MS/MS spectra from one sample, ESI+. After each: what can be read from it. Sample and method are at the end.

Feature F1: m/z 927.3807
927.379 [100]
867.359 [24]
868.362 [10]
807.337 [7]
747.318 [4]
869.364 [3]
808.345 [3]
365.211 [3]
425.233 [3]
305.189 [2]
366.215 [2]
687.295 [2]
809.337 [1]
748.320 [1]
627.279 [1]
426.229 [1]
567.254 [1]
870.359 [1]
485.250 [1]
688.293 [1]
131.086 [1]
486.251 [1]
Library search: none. No confident formula. Losses from the precursor: C2H4O2 to 867.359, C6H12O6 to 747.318. Observed at 350 s.

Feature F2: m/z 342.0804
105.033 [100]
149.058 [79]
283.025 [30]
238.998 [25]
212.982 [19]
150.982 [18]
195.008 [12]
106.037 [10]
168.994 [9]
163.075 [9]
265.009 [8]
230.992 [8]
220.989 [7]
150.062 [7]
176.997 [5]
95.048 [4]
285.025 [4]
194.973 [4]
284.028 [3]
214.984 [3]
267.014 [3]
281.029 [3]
Reads as calcium adduct ion (CaC17H19N2OCl+). Estimated probability 0.55. Observed at 358 s.

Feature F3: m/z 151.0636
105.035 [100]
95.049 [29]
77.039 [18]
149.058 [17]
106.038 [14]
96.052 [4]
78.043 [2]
Ion formula probably C6H7N4O+. This scan alone may not settle the call. Much of the strong signal is not assigned to this ion. Observed at 361 s.

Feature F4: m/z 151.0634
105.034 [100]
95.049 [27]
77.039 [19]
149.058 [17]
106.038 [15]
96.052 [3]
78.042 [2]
Ion formula probably C6H7N4O+. This scan alone may not settle the call. Much of the strong signal is not assigned to this ion. Observed at 366 s.

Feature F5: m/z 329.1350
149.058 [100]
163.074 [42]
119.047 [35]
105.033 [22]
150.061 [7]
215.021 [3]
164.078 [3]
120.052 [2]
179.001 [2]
Ion formula probably C19H21O5+. This scan alone may not settle the call. Much of the strong signal is not assigned to this ion. Observed at 381 s.

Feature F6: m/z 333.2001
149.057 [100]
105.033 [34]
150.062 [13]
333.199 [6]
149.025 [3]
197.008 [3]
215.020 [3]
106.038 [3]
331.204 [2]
Ion formula probably C18H30NaO4+. Another ion of the same compound would help confirm this. Estimated probability 0.57. Observed at 384 s.
Peak formulas, by exact mass: 149.057: C7H10NaO2+

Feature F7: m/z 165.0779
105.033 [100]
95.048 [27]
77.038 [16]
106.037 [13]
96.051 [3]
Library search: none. Ranked ion formulas (unconfirmed): C7H9N4O+ 0.75. The first would be C7H8N4O as [M+H]+. Observed at 406 s.

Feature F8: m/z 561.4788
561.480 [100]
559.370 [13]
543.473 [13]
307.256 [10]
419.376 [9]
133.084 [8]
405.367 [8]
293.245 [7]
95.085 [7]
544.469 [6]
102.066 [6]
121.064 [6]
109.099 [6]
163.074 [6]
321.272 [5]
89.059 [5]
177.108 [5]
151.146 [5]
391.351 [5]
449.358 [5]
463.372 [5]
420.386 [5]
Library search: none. No confident formula. Losses from the precursor: H2O to 543.473. Small ions: 89.059 C4H9O2+. Observed at 409 s.

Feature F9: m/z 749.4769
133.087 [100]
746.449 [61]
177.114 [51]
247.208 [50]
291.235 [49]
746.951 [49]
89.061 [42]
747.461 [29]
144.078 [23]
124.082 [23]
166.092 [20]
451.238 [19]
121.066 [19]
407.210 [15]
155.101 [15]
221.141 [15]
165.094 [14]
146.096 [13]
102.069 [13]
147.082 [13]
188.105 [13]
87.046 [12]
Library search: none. No confident formula. Small ions: 89.061 C4H9O2+. Observed at 413 s.

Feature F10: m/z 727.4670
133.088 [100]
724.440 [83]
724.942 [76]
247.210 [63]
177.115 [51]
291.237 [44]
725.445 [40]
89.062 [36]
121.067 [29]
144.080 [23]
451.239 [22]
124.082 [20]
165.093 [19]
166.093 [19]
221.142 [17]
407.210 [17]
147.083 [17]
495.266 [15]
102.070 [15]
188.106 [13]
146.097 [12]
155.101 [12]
Ion formula probably C37H68NaO12+. Another ion of the same compound would help confirm this. Observed at 415 s.

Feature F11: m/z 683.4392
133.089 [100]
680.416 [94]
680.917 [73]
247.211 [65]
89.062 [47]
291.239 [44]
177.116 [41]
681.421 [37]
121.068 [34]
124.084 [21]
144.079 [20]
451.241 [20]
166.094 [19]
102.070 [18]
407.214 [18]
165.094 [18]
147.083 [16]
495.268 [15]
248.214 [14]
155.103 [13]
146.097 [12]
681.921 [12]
Ion formula probably C35H64NaO11+. This scan alone may not settle the call. Observed at 417 s.

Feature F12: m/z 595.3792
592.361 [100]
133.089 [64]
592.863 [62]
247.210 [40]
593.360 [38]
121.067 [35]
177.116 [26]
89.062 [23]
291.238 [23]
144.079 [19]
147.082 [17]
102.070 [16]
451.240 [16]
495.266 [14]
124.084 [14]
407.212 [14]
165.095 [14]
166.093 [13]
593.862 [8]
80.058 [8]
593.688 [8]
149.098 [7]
Ion formula probably C31H56NaO9+. This scan alone may not settle the call. Observed at 419 s.

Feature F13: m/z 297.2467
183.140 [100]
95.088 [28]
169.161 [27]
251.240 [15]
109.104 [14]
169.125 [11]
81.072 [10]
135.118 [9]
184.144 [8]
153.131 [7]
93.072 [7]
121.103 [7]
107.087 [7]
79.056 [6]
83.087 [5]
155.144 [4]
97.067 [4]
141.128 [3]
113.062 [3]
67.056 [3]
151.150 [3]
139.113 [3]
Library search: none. No confident formula. Losses from the precursor: CH2O2 to 251.240. Small ions: 169.161 C11H21O+, 169.125 C10H17O2+, 135.118 C10H15+, 121.103 C9H13+, 107.087 C8H11+, 93.072 C7H9+, 83.087 C6H11+, 81.072 C6H9+, 79.056 C6H7+. Observed at 423 s.

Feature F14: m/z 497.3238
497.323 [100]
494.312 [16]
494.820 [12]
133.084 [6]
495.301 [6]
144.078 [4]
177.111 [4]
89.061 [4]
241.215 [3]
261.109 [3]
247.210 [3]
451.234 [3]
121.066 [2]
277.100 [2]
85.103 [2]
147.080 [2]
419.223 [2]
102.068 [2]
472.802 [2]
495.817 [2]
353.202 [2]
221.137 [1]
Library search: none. No confident formula. Small ions: 89.061 C4H9O2+, 85.103 C6H13+. Observed at 429 s.

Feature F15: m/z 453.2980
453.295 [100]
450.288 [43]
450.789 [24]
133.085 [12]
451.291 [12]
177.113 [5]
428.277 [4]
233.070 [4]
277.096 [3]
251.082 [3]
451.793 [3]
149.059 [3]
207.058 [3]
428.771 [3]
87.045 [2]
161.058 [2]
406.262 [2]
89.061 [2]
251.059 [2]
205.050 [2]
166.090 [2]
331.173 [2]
Ion formula probably C27H42NaO4+. Another ion of the same compound would help confirm this. Observed at 432 s.

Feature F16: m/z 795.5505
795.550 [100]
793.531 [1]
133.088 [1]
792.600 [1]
Ion formula probably C39H80NaO14+. Another ion of the same compound would help confirm this. Observed at 433 s.

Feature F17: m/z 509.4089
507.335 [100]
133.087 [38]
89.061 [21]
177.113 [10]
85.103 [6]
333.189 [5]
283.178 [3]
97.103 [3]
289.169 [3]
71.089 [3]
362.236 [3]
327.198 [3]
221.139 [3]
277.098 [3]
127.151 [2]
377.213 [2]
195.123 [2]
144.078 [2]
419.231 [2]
The ion is C27H57O8+. This scan alone may not settle the call. Much of the strong signal is not assigned to this ion. Observed at 436 s.

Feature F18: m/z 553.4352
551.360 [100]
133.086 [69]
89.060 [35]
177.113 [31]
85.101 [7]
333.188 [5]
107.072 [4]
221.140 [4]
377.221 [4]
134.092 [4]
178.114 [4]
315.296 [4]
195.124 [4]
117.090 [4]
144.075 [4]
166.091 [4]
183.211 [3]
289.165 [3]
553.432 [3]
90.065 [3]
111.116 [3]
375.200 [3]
Ion formula probably C29H61O9+. Estimated probability 0.50. Observed at 436 s.
Peak formulas, by exact mass: 553.432: C29H61O9+ (precursor) | 221.140: C10H21O5+ | 177.113: C8H17O4+ | 133.086: C6H13O3+ | 107.072: C4H11O3+ | 89.060: C4H9O2+ | 85.101: C6H13+
Chance of each structure for C29H60O9 [M+H]+: 0.34 CCCCCCCCCCCCCOCCOCCOCCOCCOCCOCCOCCOCCO | 0.66 other

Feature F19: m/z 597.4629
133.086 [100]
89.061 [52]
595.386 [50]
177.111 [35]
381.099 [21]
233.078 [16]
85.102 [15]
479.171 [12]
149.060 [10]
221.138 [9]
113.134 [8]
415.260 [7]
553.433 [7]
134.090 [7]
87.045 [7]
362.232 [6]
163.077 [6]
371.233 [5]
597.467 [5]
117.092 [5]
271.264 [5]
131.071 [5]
Ion C31H65O10+, likely [M+H]+ of C31H64O10; structure open. This scan alone may not settle the call. Estimated probability 0.85. Observed at 437 s.
Peak formulas, by exact mass: 553.433: C29H61O9+ loss of C2H4O | 271.264: C17H35O2+ | 221.138: C10H21O5+ | 177.111: C8H17O4+ | 163.077: C10H11O2+ | 149.060: C9H9O2+ | 133.086: C6H13O3+ | 131.071: C6H11O3+ | 117.092: C6H13O2+ | 113.134: C8H17+ | 89.061: C4H9O2+ | 87.045: C4H7O2+ | 85.102: C6H13+
Chance of each structure for C31H64O10 [M+H]+: 0.21 CCCCCCCCCCCCCOCCOCCOCCOCCOCCOCCOCCOCCOCCO | 0.03 CC(C)CCCCCCCCCCOCCOCCOCCOCCOCCOCCOCCOCCOCCO | 0.03 CCCCCCCCCCC(C)COCCOCCOCCOCCOCCOCCOCCOCCOCCO | 0.73 other

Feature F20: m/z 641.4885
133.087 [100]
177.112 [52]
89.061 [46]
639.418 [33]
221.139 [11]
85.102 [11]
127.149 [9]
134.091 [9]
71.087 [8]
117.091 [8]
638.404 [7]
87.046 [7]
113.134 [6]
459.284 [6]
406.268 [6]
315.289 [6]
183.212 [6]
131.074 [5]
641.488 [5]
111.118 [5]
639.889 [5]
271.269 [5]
Ion C33H69O11+, likely [M+H]+ of C33H68O11; structure open. This scan alone may not settle the call. Estimated probability 0.84. Observed at 438 s.
Peak formulas, by exact mass: 641.488: C33H69O11+ (precursor) | 459.284: C20H43O11+ | 315.289: C19H39O3+ | 221.139: C10H21O5+ | 183.212: C13H27+ | 177.112: C8H17O4+ | 133.087: C6H13O3+ | 127.149: C9H19+ | 117.091: C6H13O2+ | 113.134: C8H17+ | 111.118: C8H15+ | 89.061: C4H9O2+ | 87.046: C4H7O2+ | 85.102: C6H13+ | 71.087: C5H11+
Chance of each structure for C33H68O11 [M+H]+: 0.27 C13-Alcohol-10-ethoxylate, CCCCCCCCCCCCCOCCOCCOCCOCCOCCOCCOCCOCCOCCOCCO | 0.73 other

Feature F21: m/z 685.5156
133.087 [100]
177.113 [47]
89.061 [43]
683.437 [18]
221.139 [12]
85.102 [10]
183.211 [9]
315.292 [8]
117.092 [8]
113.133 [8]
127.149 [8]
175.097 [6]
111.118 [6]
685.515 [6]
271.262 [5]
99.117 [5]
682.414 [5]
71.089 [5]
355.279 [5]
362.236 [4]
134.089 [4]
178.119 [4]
Tentatively CCCCCCCCCCCCCOCCOCCOCCOCCOCCOCCOCCOCCOCCOCCOCCO or a related isomer (C35H72O12, [M+H]+). Class: Organooxygen compounds. Estimated probability 0.50. Observed at 438 s.
Peak formulas, by exact mass: 685.515: C35H73O12+ (precursor) | 315.292: C19H39O3+ | 271.262: C17H35O2+ | 221.139: C10H21O5+ | 183.211: C13H27+ | 177.113: C8H17O4+ | 175.097: C8H15O4+ | 133.087: C6H13O3+ | 127.149: C9H19+ | 117.092: C6H13O2+ | 113.133: C8H17+ | 111.118: C8H15+ | 99.117: C7H15+ | 89.061: C4H9O2+ | 85.102: C6H13+
Chance of each structure for C35H72O12 [M+H]+: 0.42 CCCCCCCCCCCCCOCCOCCOCCOCCOCCOCCOCCOCCOCCOCCOCCO | 0.05 CC(C)CCCCCCCCCCOCCOCCOCCOCCOCCOCCOCCOCCOCCOCCOCCO | 0.53 other

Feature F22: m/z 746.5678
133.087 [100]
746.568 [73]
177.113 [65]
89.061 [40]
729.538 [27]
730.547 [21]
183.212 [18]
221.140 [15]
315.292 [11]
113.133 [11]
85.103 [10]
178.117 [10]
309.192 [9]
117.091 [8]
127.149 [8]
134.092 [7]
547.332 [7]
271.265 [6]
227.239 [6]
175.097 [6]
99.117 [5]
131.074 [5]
Tentatively CCCCCCCCCCCCCOCCOCCOCCOCCOCCOCCOCCOCCOCCOCCOCCOCCO or a related isomer (C37H76O13, [M+NH4]+). Class: Organooxygen compounds. This scan alone may not settle the call. Estimated probability 0.50. Observed at 439 s.
Peak formulas, by exact mass: 746.568: C37H80NO13+ (precursor) | 729.538: C37H77O13+ loss of NH3 | 547.332: C24H51O13+ | 315.292: C19H39O3+ | 309.192: C14H29O7+ | 271.265: C17H35O2+ | 227.239: C15H31O+ | 221.140: C10H21O5+ | 183.212: C13H27+ | 177.113: C8H17O4+ | 175.097: C8H15O4+ | 133.087: C6H13O3+ | 127.149: C9H19+ | 117.091: C6H13O2+ | 113.133: C8H17+ | 99.117: C7H15+ | 89.061: C4H9O2+ | 85.103: C6H13+
Chance of each structure for C37H76O13 [M+NH4]+: 0.36 CCCCCCCCCCCCCOCCOCCOCCOCCOCCOCCOCCOCCOCCOCCOCCOCCO | 0.64 other

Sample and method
Source: Homo sapiens
MS platform: maXis
Study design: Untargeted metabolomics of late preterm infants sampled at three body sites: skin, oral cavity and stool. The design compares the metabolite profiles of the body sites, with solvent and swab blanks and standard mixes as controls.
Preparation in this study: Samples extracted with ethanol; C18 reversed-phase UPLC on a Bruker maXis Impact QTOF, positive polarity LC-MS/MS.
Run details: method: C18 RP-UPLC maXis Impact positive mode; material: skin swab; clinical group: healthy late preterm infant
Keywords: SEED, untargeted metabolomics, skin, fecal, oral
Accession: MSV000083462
